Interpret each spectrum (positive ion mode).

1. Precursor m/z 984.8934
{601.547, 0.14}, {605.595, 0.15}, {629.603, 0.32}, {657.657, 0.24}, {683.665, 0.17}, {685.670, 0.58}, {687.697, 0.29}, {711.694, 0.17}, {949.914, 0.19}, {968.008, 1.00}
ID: Assigned ions: 687.697 C47H91O2+, 685.670 C43H89O5+, 683.665 C47H87O2+, 629.603 C39H81O5+. Ion formula probably C63H118NO6+. Retention time: 73.5 min.

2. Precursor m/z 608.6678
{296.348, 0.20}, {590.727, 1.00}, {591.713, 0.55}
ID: Ion formula probably C41H86NO+. Retention time: 73.2 min.

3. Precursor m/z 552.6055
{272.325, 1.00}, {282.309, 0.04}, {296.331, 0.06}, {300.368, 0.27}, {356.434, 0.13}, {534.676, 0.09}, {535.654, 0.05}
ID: Ion formula probably C37H78NO+. Retention time: 73.3 min.

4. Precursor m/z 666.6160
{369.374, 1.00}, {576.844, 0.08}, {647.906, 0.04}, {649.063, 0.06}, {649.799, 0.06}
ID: The ion is C45H80NO2+. A better scan would help confirm this. Retention time: 73.3 min.

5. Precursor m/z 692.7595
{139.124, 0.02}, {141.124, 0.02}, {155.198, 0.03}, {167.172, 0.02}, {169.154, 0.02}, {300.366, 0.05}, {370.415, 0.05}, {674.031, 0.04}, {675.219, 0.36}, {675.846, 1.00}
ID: Likely inorganic or metal-containing ion. A better scan would help confirm this. Retention time: 71.9 min.

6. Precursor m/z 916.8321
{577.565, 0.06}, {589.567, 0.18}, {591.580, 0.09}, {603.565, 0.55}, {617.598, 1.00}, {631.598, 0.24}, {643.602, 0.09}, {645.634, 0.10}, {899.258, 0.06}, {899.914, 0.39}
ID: Ion formula probably C58H110NO6+. Retention time: 72.5 min.

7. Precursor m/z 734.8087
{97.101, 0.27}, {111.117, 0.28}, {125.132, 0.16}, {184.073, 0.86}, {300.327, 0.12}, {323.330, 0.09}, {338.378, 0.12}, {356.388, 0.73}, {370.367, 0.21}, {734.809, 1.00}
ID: Fragments with one fitting formula: 125.132 C9H17+, 111.117 C8H15+, 97.101 C7H13+. No confident formula. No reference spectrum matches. Retention time: 73.3 min.

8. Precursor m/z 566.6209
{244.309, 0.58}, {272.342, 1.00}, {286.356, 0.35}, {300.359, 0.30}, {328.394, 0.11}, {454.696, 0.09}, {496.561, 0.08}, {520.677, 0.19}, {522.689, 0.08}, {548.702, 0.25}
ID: The ion is C38H80NO+. A better scan would help confirm this. Retention time: 73.5 min.

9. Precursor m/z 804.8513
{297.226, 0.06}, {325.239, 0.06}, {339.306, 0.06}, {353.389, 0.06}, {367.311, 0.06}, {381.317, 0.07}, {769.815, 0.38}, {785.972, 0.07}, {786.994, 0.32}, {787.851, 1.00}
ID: Mass differences fit H2O + NH3 to 769.815. Ion formula probably C54H110NO2+. A better scan would help confirm this. Retention time: 72.5 min.

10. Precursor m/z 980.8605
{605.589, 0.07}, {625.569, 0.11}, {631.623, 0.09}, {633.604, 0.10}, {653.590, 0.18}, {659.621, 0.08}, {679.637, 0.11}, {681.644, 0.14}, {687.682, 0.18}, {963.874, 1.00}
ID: Main product ions: 687.682 C50H87+, 679.637 C47H83O2+. Ion formula probably C63H114NO6+. Some main peaks are unassigned, so the spectrum may be mixed. Retention time: 72.6 min.

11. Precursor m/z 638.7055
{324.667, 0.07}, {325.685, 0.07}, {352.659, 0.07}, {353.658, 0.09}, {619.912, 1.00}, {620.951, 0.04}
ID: Likely inorganic or metal-containing ion. Retention time: 73.1 min.

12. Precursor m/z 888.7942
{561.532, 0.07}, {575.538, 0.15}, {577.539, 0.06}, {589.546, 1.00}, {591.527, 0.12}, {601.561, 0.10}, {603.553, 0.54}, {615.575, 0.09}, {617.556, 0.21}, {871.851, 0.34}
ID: Ion formula probably C56H106NO6+. A better scan would help confirm this. Retention time: 71.8 min.

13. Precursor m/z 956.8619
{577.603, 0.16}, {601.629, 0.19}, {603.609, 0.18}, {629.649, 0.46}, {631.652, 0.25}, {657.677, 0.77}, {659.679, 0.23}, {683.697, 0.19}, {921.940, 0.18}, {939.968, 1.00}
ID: Fragment formulas: 603.609 C41H79O2+, 601.629 C42H81O+. Ion formula probably C61H114NO6+. Retention time: 72.9 min.

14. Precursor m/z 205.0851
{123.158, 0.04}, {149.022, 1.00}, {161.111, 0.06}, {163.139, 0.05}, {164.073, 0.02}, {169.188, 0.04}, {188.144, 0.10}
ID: Mass differences fit C4H8 to 149.022. C12H13O3+; most likely C12H12O3 as [M+H]+. No structure assigned. Retention time: 71.8 min.
Candidates for C12H14O4 [M+H-H2O]+, with the chance of each: 0.13 Monobutyl phthalate, CCCCOC(=O)c1ccccc1C(=O)O; 0.87 not listed

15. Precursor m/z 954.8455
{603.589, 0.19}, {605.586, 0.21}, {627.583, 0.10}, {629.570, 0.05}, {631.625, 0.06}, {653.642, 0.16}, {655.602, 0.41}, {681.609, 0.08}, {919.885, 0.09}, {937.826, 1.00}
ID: Ion formula probably C61H112NO6+. Retention time: 72.5 min.

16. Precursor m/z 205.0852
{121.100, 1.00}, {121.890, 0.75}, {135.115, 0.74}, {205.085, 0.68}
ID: Ion formula probably C12H13O3+. Retention time: 72.9 min.

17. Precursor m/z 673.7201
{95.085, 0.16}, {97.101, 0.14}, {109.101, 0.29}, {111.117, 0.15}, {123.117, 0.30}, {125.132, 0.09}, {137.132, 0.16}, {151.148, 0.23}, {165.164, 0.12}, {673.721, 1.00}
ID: Ranked ion formulas (unconfirmed): C47H93O+, score 0.67. The first would be C47H92O as [M+H]+. If C47H93O+: main product ions: 123.117 C9H15+, 109.101 C8H13+. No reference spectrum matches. Retention time: 72.2 min.

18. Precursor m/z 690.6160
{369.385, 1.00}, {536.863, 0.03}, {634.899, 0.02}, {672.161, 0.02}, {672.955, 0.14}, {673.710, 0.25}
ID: Ion formula probably C47H80NO2+. A better scan would help confirm this. Some main peaks are unassigned, so the spectrum may be mixed. Retention time: 72.8 min.

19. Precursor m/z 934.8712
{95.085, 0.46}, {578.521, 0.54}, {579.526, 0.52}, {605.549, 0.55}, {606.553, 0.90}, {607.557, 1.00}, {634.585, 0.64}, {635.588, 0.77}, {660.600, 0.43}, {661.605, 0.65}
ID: Ion formula probably C59H116NO6+. Class: Glycerolipids. A better scan would help confirm this. Retention time: 73.4 min.

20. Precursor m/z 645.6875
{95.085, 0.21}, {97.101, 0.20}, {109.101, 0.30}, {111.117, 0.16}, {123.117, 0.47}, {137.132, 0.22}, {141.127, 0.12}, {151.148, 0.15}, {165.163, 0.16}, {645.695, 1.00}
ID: Ranked ion formulas (unconfirmed): C45H89O+, score 0.59. The first would be C45H88O as [M+H]+. If C45H89O+: main product ions: 123.117 C9H15+, 109.101 C8H13+. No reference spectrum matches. Retention time: 72.0 min.

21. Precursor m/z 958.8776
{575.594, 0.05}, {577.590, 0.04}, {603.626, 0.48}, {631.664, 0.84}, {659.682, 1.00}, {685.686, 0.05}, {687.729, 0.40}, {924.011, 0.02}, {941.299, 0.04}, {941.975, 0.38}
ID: Ion formula probably C61H116NO6+. Retention time: 73.3 min.

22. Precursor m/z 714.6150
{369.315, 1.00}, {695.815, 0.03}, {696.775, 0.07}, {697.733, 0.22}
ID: Ion formula probably C49H80NO2+. A better scan would help confirm this. Retention time: 72.4 min.

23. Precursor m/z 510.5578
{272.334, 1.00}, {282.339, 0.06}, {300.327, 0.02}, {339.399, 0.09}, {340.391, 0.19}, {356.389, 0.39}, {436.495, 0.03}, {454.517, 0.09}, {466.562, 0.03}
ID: The ion is C34H72NO+. A better scan would help confirm this. Some main peaks are unassigned, so the spectrum may be mixed. Retention time: 72.2 min.

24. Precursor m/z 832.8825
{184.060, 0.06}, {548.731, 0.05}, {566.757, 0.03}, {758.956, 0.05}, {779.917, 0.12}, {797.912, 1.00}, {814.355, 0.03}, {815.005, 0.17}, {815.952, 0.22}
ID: Ion formula probably C56H114NO2+. A better scan would help confirm this. Some main peaks are unassigned, so the spectrum may be mixed. Retention time: 73.0 min.

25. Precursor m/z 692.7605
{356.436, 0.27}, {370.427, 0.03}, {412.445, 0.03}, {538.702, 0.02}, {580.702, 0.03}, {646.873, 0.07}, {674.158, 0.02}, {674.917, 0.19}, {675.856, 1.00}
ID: Likely inorganic or metal-containing ion. Retention time: 73.0 min.

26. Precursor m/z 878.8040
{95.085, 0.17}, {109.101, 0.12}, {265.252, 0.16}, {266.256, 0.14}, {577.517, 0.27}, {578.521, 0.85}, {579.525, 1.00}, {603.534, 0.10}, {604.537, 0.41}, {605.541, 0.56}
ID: Fragments with one fitting formula: 109.101 C8H13+, 95.085 C7H11+. No confident formula. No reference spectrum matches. Retention time: 72.1 min.

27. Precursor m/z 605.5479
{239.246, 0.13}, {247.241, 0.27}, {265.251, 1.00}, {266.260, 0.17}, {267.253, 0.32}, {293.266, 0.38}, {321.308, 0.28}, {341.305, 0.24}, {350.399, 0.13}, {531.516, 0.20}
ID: Fragment formulas: 341.305 C21H41O3+, 265.251 C18H33O+, 247.241 C18H31+. The ion is C39H73O4+. Retention time: 72.8 min.

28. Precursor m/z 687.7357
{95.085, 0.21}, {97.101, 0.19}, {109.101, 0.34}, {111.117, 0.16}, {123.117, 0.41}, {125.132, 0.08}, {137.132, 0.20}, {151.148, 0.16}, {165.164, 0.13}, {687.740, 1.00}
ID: Fragments with one fitting formula: 123.117 C9H15+, 109.101 C8H13+, 95.085 C7H11+. Ranked ion formulas (unconfirmed): C48H95O+, score 0.74. The first would be C48H94O as [M+H]+. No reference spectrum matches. Retention time: 72.6 min.

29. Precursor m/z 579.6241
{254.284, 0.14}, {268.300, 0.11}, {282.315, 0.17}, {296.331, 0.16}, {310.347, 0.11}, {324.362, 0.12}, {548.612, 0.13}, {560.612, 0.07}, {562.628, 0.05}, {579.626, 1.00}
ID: Ion formula probably C39H80NO+. The selected precursor is its M+1 isotope peak. Retention time: 72.6 min.

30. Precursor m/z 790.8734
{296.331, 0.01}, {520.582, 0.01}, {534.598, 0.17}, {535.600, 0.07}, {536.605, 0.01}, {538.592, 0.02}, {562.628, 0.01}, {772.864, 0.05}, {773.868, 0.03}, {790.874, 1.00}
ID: Mass differences fit H2O to 772.864. Tentatively N,N-dioctadecyloctadecan-1-amine oxide, CCCCCCCCCCCCCCCCCC[N+]([O-])(CCCCCCCCCCCCCCCCCC)CCCCCCCCCCCCCCCCCC or a related isomer (C54H111NO, [M+H]+). Retention time: 73.5 min.
Candidates for C54H111NO [M+H]+, with the chance of each: 0.60 N,N-dioctadecyloctadecan-1-amine oxide, CCCCCCCCCCCCCCCCCC[N+]([O-])(CCCCCCCCCCCCCCCCCC)CCCCCCCCCCCCCCCCCC; 0.40 not listed

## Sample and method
Sample origin: Homo sapiens
Mass spectrometer: LTQ Orbitrap Velos
Sample: time: 0 h; method: lipidomics, positive mode, HSS T3 column, LTQ Orbitrap Velos; extract: MPLEx chloroform phase (lipids); material: primary human microvascular endothelial cells; treatment: mock infection
Dataset: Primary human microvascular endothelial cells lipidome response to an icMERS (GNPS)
